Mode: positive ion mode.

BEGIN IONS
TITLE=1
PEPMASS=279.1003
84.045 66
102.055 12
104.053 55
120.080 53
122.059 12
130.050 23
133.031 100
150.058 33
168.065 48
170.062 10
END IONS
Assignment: [M+H]+ of C10H18N2O5S, probably gamma-Glutamylmethionine, CSCCC(NC(=O)CCC(N)C(=O)O)C(=O)O. RT = 30 s.
Assigned peaks: 84.045: C4H6NO+ (loss of C6H13NO4S) | 102.055: C4H8NO2+ (piece *CCC(N)C(=O)O) | 104.053: C4H10NS+ (loss of C6H9NO5) | 122.059: C7H8NO+ (loss of C3H11NO4S) | 130.050: C5H8NO3+ (piece *C(=O)CCC(N)C(=O)O) | 133.031: C5H9O2S+ (piece *C(CCSC)C(=O)O) | 150.058: C5H12NO2S+ (piece *NC(CCSC)C(=O)O) | 168.065: C8H10NO3+ (loss of C2H9NO2S) | 170.062: C8H12NOS+ (loss of C2H7NO4)
Chance of each structure for C10H18N2O5S [M+H]+: gamma-Glutamylmethionine, CSCCC(NC(=O)CCC(N)C(=O)O)C(=O)O: 78% | something else: 22%

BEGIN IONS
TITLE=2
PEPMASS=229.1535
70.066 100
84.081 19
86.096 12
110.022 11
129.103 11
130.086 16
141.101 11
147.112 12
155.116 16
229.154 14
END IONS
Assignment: Low-mass fragments fit 141.101 C7H13N2O+, 130.086 C6H12NO2+, 86.096 C5H12N+. No formula scored well. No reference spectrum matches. RT = 42 s

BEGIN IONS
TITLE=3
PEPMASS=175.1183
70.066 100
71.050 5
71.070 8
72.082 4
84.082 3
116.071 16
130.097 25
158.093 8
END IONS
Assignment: Precursor loses CH3NO to 130.097. Low-mass fragments fit 130.097 C5H12N3O+. No formula scored well. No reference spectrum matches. RT = 14 s

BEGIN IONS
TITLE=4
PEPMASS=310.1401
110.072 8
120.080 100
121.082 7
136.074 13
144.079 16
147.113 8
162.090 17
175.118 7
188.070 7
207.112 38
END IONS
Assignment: Likely Ser-Phe-Gly, NC(CO)C(=O)NC(Cc1ccccc1)C(=O)NCC(=O)O or a close isomer (C14H19N3O5, [M+H]+). RT = 55 s.
Assigned peaks: 110.072: C5H8N3+ | 162.090: C10H12NO+ (loss of C4H8N2O4) | 188.070: C11H10NO2+ (loss of C3H10N2O3) | 207.112: C11H15N2O2+ (loss of C3H5NO3)
Chance of each structure for C14H19N3O5 [M+H]+: Ser-Phe-Gly, NC(CO)C(=O)NC(Cc1ccccc1)C(=O)NCC(=O)O: 73% | something else: 27%

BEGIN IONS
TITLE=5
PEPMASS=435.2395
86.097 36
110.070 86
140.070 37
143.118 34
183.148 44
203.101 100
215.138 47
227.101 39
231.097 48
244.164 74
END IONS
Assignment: Low-mass fragments fit 143.118 C7H15N2O+, 110.070 C5H8N3+. No formula scored well. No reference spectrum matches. RT = 168 s

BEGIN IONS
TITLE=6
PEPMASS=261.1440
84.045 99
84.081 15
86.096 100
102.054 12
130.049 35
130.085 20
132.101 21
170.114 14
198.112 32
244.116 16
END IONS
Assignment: Likely gamma-Glutamylleucine, CC(C)CC(NC(=O)CCC(N)C(=O)O)C(=O)O or a close isomer (C11H20N2O5, [M+H]+). Likely class: Carboxylic acids and derivatives. RT = 61 s.
Assigned peaks: 84.045: C4H6NO+ (loss of C7H15NO4) | 84.081: C5H10N+ (loss of C6H11NO5) | 86.096: C5H12N+ (loss of C6H9NO5) | 102.054: C4H8NO2+ (loss of C7H13NO3) | 130.049: C5H8NO3+ (loss of C6H13NO2) | 132.101: C6H14NO2+ (loss of C5H7NO3) | 198.112: C10H16NO3+ (loss of CH5NO2)
Chance of each structure for C11H20N2O5 [M+H]+: gamma-Glutamylleucine, CC(C)CC(NC(=O)CCC(N)C(=O)O)C(=O)O: 46% | gamma-Glu-Ile, CCC(C)C(NC(=O)CCC(N)C(=O)O)C(=O)O: 5% | CC(C)CC(NC(CCC(N)=O)C(=O)O)C(=O)O: 4% | Glu-Leu, CC(C)CC(NC(=O)C(N)CCC(=O)O)C(=O)O: 3% | something else: 42%

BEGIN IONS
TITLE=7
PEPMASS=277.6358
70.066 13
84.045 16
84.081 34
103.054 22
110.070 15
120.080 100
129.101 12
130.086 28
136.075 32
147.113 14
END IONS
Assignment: No formula scored well. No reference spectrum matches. RT = 155 s

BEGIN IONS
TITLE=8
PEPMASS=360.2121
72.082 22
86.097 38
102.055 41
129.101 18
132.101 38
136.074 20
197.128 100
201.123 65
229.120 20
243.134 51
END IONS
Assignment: Tentatively Glu-Leu-Val, CC(C)CC(NC(=O)C(N)CCC(=O)O)C(=O)NC(C(=O)O)C(C)C or a related isomer (C16H29N3O6, [M+H]+). RT = 166 s.
Assigned peaks: 72.082: C4H10N+ | 86.097: C5H12N+ | 102.055: C4H8NO2+ | 132.101: C6H14NO2+ | 197.128: C10H17N2O2+ (loss of C6H13NO4) | 201.123: C9H17N2O3+ (loss of C7H13NO3) | 229.120: C13H15N3O+• | 243.134: C11H19N2O4+ (loss of C5H11NO2)
Chance of each structure for C16H29N3O6 [M+H]+: Val-Glu-Leu, CC(C)CC(NC(=O)C(CCC(=O)O)NC(=O)C(N)C(C)C)C(=O)O: 11% | Glu-Leu-Val, CC(C)CC(NC(=O)C(N)CCC(=O)O)C(=O)NC(C(=O)O)C(C)C: 6% | Val-Glu-Ile, CCC(C)C(NC(=O)C(CCC(=O)O)NC(=O)C(N)C(C)C)C(=O)O: 6% | Glu-Val-Leu, CC(C)CC(NC(=O)C(NC(=O)C(N)CCC(=O)O)C(C)C)C(=O)O: 4% | Glu-Ile-Val, CCC(C)C(NC(=O)C(N)CCC(=O)O)C(=O)NC(C(=O)O)C(C)C: 3% | something else: 70%

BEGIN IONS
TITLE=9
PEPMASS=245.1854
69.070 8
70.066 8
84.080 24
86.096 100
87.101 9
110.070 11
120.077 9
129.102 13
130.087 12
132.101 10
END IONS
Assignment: Likely H-Ile-Leu-OH, CCC(C)C(N)C(=O)NC(CC(C)C)C(=O)O or a close isomer (C12H24N2O3, [M+H]+). RT = 133 s.
Assigned peaks: 69.070: C5H9+ (loss of C7H16N2O3) | 70.066: C4H8N+ (loss of C8H17NO3) | 84.080: C5H10N+ (loss of C7H15NO3) | 86.096: C5H12N+ (loss of C7H13NO3) | 130.087: C6H12NO2+ (loss of C6H13NO) | 132.101: C6H14NO2+ (loss of C6H11NO)
Chance of each structure for C12H24N2O3 [M+H]+: Leucylleucine, CC(C)CC(N)C(=O)NC(CC(C)C)C(=O)O: 30% | H-Leu-Ile-OH, CCC(C)C(NC(=O)C(N)CC(C)C)C(=O)O: 8% | H-Ile-Leu-OH, CCC(C)C(N)C(=O)NC(CC(C)C)C(=O)O: 6% | Isoleucylisoleucine, CCC(C)C(N)C(=O)NC(C(=O)O)C(C)CC: 4% | something else: 52%

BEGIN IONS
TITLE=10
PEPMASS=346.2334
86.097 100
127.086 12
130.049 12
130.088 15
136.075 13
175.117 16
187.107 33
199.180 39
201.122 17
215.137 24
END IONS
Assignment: Likely formula C16H31N3O5 ([M+H]+, ion C16H32N3O5+). A better scan would help confirm this. RT = 150 s.
Assigned peaks: 86.097: C5H12N+ | 127.086: C6H11N2O+ | 130.049: C5H8NO3+ | 136.075: C8H10NO+ | 187.107: C8H15N2O3+ (loss of C8H17NO2) | 199.180: C11H23N2O+ (loss of C5H9NO4) | 201.122: C9H17N2O3+ (loss of C7H15NO2)

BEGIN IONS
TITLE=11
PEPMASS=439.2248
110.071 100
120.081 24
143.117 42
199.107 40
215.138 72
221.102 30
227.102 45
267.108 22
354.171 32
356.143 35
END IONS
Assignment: Low-mass fragments fit 110.071 C5H8N3+. No formula scored well. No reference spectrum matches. RT = 169 s

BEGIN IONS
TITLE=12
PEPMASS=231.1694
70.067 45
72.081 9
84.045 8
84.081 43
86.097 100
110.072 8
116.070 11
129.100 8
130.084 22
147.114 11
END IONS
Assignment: Tentatively ValylIsoleucine, CCC(C)C(NC(=O)C(N)C(C)C)C(=O)O or a related isomer (C11H22N2O3, [M+H]+). A better scan would help confirm this. RT = 53 s.
Assigned peaks: 72.081: C4H10N+ (loss of C7H13NO3) | 84.045: C4H6NO+ (loss of C7H17NO2) | 84.081: C5H10N+ (loss of C6H13NO3) | 86.097: C5H12N+ (loss of C6H11NO3) | 116.070: C5H10NO2+ (loss of C6H13NO)

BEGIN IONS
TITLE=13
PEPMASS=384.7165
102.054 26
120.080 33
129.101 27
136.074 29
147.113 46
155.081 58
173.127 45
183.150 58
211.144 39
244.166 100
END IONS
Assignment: Low-mass fragments fit 155.081 C7H11N2O2+, 102.054 C4H8NO2+. No formula scored well. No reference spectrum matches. RT = 159 s

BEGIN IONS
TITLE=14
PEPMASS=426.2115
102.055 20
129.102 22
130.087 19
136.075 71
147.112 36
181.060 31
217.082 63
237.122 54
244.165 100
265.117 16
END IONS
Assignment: Low-mass fragments fit 102.055 C4H8NO2+. No formula scored well. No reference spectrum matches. RT = 165 s

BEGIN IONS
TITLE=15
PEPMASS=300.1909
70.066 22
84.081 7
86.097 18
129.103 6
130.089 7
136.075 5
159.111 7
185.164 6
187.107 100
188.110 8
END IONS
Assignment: Likely formula C14H25N3O4 ([M+H]+, ion C14H26N3O4+). RT = 59 s.
Assigned peaks: 84.081: C5H10N+ | 86.097: C5H12N+ | 136.075: C8H10NO+ (loss of C6H16N2O3) | 185.164: C10H21N2O+ (loss of C4H5NO3) | 187.107: C8H15N2O3+ (loss of C6H11NO)
Chance of each structure for C14H25N3O4 [M+H]+: Ile-Pro-Ala, CCC(C)C(N)C(=O)N1CCCC1C(=O)NC(C)C(=O)O: 16% | Leu-Pro-Ala, CC(C)CC(N)C(=O)N1CCCC1C(=O)NC(C)C(=O)O: 11% | something else: 73%

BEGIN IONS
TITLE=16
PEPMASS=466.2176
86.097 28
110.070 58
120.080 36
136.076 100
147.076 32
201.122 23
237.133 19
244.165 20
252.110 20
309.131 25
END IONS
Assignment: Low-mass fragments fit 147.076 C5H11N2O3+, 136.076 C8H10NO+. No formula scored well. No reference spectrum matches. RT = 170 s

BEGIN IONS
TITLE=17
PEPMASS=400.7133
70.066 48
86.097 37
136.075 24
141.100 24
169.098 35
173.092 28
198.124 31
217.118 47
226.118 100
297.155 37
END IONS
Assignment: Low-mass fragments fit 173.092 C7H13N2O3+. No formula scored well. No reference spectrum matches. RT = 151 s

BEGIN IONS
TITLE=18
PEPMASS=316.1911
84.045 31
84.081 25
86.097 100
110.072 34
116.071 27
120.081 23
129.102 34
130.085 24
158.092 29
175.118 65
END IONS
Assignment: Best ion formula, uncertain: C19H26NO3+. This spectrum alone may not be enough to confirm it. RT = 162 s

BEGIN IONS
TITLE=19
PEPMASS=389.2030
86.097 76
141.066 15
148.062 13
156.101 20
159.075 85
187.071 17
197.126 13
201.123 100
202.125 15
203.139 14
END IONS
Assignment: Likely formula C16H28N4O7 ([M+H]+, ion C16H29N4O7+). A better scan would help confirm this. RT = 58 s.
Assigned peaks: 86.097: C5H12N+ | 141.066: C6H9N2O2+ | 156.101: C8H14NO2+ | 159.075: C6H11N2O3+ | 187.071: C7H11N2O4+ | 201.123: C9H17N2O3+ (loss of C7H12N2O4) | 203.139: C9H19N2O3+ (loss of C7H10N2O4)
Chance of each structure for C16H28N4O7 [M+H]+: CC(C)CC(NC(=O)C(N)CC(=O)O)C(=O)NC(C)C(=O)NC(C)C(=O)O (in silico): 9% | CCC(C)C(NC(=O)C(N)CC(=O)O)C(=O)NC(C)C(=O)NC(C)C(=O)O (in silico): 4% | something else: 87%

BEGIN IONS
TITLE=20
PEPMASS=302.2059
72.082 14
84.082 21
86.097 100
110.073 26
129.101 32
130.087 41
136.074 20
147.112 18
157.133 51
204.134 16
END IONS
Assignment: Low-mass fragments fit 157.133 C8H17N2O+, 130.087 C6H12NO2+, 86.097 C5H12N+. No formula scored well. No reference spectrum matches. RT = 148 s

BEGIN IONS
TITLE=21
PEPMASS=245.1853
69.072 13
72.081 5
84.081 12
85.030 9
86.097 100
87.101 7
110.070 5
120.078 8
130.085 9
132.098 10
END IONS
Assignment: Best ion formula, uncertain: C12H25N2O3+. A better scan would help confirm this. RT = 131 s.
Assigned peaks: 72.081: C4H10N+ (loss of C8H15NO3) | 84.081: C5H10N+ (loss of C7H15NO3) | 86.097: C5H12N+ (loss of C7H13NO3) | 130.085: C6H12NO2+ (loss of C6H13NO)

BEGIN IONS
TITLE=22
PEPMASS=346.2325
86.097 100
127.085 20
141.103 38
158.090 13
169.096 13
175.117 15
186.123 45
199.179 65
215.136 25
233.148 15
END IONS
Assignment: Composition C16H32N3O5+; not identified further. A better scan would help confirm this. RT = 143 s

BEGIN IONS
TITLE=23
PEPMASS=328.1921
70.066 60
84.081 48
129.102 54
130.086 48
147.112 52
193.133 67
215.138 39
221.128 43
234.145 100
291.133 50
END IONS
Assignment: Best ion formula, uncertain: C20H26NO3+. This spectrum alone may not be enough to confirm it. Much of the strong signal is not assigned to this ion. RT = 157 s

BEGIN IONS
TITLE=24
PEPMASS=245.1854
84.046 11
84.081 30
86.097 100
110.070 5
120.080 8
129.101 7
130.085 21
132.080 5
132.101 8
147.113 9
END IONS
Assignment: Likely H-Ile-Leu-OH, CCC(C)C(N)C(=O)NC(CC(C)C)C(=O)O or a close isomer (C12H24N2O3, [M+H]+). RT = 151 s.
Assigned peaks: 84.081: C5H10N+ (loss of C7H15NO3) | 86.097: C5H12N+ (loss of C7H13NO3) | 130.085: C6H12NO2+ (loss of C6H13NO) | 132.080: C9H10N+ (loss of C3H15NO3) | 132.101: C6H14NO2+ (loss of C6H11NO)
Chance of each structure for C12H24N2O3 [M+H]+: Leucylleucine, CC(C)CC(N)C(=O)NC(CC(C)C)C(=O)O: 30% | H-Leu-Ile-OH, CCC(C)C(NC(=O)C(N)CC(C)C)C(=O)O: 8% | H-Ile-Leu-OH, CCC(C)C(N)C(=O)NC(CC(C)C)C(=O)O: 6% | Isoleucylisoleucine, CCC(C)C(N)C(=O)NC(C(=O)O)C(C)CC: 4% | something else: 52%

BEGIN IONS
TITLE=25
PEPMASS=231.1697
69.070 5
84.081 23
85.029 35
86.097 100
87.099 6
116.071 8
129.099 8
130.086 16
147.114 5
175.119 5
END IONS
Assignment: Tentatively ValylIsoleucine, CCC(C)C(NC(=O)C(N)C(C)C)C(=O)O or a related isomer (C11H22N2O3, [M+H]+). Likely class: Carboxylic acids and derivatives. RT = 49 s.
Assigned peaks: 69.070: C5H9+ (loss of C6H14N2O3) | 84.081: C5H10N+ (loss of C6H13NO3) | 85.029: C4H5O2+ (loss of C7H18N2O) | 86.097: C5H12N+ (loss of C6H11NO3) | 116.071: C5H10NO2+ (loss of C6H13NO) | 130.086: C6H12NO2+ (loss of C5H11NO)

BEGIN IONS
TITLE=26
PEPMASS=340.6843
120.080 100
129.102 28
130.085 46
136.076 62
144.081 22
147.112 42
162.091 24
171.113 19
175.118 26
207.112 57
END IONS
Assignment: No formula scored well. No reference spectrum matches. RT = 163 s

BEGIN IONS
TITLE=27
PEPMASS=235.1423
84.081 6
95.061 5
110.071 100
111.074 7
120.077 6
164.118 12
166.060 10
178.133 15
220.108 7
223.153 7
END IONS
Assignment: Low-mass fragments fit 84.081 C5H10N+. No formula scored well. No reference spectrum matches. RT = 169 s

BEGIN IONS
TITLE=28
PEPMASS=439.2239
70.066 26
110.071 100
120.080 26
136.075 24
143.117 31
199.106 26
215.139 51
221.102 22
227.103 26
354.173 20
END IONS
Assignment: Low-mass fragments fit 136.075 C8H10NO+, 110.071 C5H8N3+. No formula scored well. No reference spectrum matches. RT = 164 s

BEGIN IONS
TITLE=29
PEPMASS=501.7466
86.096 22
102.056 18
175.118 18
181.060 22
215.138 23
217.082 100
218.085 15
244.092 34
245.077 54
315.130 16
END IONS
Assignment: Low-mass fragments fit 86.096 C5H12N+. No formula scored well. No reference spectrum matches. RT = 170 s

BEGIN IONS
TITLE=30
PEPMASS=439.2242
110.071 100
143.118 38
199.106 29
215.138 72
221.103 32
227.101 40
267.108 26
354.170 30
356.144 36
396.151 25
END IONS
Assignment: Low-mass fragments fit 143.118 C7H15N2O+, 110.071 C5H8N3+. No formula scored well. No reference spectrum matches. RT = 167 s

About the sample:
Organism: Mus musculus
Acquired on: impact
Method: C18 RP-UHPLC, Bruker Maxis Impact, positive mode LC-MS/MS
Tags: GNPS, Metabolomics, mus musculus
Repository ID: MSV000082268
